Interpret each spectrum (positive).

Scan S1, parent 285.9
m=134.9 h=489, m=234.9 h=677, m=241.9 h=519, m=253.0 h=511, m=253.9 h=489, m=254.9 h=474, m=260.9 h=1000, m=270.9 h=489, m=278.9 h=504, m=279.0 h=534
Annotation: Reads as inorganic or metal-containing ion. Retention time: 820 s.

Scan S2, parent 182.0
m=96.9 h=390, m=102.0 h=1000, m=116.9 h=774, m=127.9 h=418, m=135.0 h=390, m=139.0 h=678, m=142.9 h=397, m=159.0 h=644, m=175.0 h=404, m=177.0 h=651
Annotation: Reads as inorganic or metal-containing ion. Retention time: 809 s.

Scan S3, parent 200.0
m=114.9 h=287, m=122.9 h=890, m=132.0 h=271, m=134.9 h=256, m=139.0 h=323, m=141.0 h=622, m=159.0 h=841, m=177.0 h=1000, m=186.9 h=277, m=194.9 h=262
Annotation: Reads as inorganic or metal-containing ion. Retention time: 802 s.

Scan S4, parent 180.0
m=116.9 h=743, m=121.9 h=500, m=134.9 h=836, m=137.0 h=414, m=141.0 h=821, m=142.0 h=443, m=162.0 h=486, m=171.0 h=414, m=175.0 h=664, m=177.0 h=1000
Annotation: Reads as inorganic or metal-containing ion. Retention time: 806 s.

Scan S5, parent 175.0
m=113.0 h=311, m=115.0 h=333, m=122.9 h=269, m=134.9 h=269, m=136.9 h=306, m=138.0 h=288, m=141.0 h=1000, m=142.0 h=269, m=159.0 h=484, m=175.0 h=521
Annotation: Reads as inorganic or metal-containing ion. Retention time: 824 s.

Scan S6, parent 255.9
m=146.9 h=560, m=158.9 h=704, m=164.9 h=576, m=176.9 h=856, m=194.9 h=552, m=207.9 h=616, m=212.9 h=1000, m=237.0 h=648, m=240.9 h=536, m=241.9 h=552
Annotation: Reads as inorganic or metal-containing ion. Retention time: 810 s.

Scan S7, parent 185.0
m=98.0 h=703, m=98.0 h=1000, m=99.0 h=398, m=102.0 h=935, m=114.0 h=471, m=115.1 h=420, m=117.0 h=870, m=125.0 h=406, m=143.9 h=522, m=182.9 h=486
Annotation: Reads as inorganic or metal-containing ion. Retention time: 801 s.

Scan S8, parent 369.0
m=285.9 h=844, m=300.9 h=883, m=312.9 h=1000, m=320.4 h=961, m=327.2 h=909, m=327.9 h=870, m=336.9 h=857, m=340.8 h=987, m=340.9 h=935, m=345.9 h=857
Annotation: Reads as inorganic or metal-containing ion. Retention time: 820 s.

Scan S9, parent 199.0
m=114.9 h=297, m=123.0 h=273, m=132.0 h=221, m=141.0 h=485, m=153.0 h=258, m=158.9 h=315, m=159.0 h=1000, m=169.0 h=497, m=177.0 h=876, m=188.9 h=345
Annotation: Reads as inorganic or metal-containing ion. Retention time: 801 s.

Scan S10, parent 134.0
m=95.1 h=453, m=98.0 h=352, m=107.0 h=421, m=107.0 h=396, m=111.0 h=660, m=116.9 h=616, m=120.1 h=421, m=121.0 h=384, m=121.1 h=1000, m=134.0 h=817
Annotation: Reads as inorganic or metal-containing ion. This scan alone may not settle the call. Retention time: 819 s.

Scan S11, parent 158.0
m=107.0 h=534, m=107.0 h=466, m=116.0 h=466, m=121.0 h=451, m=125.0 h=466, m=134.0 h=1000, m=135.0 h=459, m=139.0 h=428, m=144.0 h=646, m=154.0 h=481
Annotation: Reads as inorganic or metal-containing ion. Retention time: 828 s.

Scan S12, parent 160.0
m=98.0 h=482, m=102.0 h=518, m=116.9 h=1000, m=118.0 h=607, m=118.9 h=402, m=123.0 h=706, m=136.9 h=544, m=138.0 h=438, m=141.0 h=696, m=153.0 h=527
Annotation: Reads as inorganic or metal-containing ion. Retention time: 815 s.

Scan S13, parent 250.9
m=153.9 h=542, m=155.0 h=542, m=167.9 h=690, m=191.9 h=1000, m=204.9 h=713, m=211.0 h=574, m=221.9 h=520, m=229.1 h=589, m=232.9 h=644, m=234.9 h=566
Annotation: Reads as inorganic or metal-containing ion. Retention time: 828 s.

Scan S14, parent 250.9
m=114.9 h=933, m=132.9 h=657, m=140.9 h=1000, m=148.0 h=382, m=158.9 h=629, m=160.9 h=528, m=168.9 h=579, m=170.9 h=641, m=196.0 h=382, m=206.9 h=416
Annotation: Reads as inorganic or metal-containing ion. Retention time: 797 s.

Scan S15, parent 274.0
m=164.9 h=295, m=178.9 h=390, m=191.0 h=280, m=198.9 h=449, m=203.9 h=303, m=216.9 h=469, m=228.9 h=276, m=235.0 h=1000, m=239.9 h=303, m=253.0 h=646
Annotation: Reads as inorganic or metal-containing ion. Retention time: 830 s.

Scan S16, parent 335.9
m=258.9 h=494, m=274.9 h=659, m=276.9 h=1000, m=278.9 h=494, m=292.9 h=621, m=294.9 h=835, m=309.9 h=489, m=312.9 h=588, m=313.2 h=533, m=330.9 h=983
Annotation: Reads as inorganic or metal-containing ion. Retention time: 803 s.

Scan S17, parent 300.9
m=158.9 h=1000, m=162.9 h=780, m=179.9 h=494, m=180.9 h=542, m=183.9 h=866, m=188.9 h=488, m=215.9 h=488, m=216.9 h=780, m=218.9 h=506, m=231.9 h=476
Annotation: Reads as inorganic or metal-containing ion. Retention time: 796 s.

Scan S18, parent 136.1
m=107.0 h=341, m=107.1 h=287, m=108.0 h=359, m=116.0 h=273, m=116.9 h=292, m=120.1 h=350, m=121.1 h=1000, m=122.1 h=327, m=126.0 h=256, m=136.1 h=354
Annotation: The ion is C9H14N+. This scan alone may not settle the call. Retention time: 805 s.

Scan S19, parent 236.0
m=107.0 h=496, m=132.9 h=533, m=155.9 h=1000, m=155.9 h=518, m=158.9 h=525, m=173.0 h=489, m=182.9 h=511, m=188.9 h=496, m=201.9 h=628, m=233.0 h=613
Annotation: Reads as inorganic or metal-containing ion. Retention time: 802 s.

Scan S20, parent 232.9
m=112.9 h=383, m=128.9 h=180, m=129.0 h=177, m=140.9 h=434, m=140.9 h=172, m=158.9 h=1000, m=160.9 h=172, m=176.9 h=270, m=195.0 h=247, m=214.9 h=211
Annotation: Reads as inorganic or metal-containing ion. Retention time: 797 s.

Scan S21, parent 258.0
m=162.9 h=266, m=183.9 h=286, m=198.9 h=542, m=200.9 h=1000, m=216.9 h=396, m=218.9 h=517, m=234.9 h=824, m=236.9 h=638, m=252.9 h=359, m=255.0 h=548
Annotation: Reads as inorganic or metal-containing ion. Retention time: 817 s.

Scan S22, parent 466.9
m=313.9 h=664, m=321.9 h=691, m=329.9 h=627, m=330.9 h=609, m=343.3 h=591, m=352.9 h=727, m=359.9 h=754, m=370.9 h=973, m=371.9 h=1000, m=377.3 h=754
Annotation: Reads as inorganic or metal-containing ion. Retention time: 829 s.

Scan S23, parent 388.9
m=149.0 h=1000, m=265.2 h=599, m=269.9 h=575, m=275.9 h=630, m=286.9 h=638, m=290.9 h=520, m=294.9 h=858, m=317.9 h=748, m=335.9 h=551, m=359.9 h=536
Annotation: Reads as inorganic or metal-containing ion. Retention time: 809 s.

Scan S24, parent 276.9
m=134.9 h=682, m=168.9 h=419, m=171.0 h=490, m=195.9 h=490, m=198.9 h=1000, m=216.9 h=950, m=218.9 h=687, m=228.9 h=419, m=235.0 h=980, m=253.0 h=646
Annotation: Reads as inorganic or metal-containing ion. Retention time: 827 s.

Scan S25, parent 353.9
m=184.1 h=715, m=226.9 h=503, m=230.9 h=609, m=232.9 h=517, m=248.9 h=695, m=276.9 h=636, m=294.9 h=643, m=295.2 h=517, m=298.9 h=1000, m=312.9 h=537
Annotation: Reads as inorganic or metal-containing ion. Retention time: 806 s.

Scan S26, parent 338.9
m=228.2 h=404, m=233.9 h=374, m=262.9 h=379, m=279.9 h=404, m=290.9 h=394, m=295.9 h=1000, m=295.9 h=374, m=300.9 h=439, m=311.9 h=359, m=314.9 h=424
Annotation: Reads as inorganic or metal-containing ion. Retention time: 812 s.

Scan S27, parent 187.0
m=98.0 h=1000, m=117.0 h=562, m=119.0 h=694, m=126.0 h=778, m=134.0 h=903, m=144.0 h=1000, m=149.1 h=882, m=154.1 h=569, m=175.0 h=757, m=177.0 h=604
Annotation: Reads as inorganic or metal-containing ion. Retention time: 825 s.

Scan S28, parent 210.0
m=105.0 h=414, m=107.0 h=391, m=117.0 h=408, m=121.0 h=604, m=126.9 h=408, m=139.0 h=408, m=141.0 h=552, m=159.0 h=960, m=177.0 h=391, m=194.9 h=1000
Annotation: Reads as inorganic or metal-containing ion. Retention time: 813 s.

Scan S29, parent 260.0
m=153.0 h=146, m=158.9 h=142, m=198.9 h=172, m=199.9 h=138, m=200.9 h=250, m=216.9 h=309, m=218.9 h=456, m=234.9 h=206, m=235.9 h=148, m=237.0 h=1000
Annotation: Reads as inorganic or metal-containing ion. Retention time: 811 s.

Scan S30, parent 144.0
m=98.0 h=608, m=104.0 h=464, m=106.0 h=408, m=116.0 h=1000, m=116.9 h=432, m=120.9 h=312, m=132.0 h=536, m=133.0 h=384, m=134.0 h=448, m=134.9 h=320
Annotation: Reads as inorganic or metal-containing ion. Retention time: 827 s.

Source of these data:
Organism: Homo sapiens
Acquired on: maXis
Material: sputum
Method: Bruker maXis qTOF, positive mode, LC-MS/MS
Clinical group: cystic fibrosis
Extract: ethyl acetate then methanol
Title: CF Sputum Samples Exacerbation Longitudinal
Tags: cystic fibrosis, sputum
